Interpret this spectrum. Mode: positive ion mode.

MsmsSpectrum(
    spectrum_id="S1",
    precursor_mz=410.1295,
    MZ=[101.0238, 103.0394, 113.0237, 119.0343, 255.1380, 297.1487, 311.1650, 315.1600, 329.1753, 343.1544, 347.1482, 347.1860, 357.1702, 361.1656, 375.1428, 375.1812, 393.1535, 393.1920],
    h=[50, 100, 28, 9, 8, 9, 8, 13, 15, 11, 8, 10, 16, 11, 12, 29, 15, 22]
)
Fragments with one fitting formula: 119.0343 C4H7O4+, 113.0237 C5H5O3+, 103.0394 C4H7O3+, 101.0238 C4H5O3+. Formula: undetermined. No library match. It comes off at 6.8 min.

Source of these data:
Source given for the study: environmental samples
Acquired on: Q Exactive
Preparation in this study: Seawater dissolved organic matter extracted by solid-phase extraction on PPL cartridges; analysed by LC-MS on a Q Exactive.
Extract: solid-phase extraction, PPL cartridge
Material: seawater dissolved organic matter
Setting: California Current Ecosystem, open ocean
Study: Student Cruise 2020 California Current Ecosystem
Keywords: DOM, Ocean, CCE
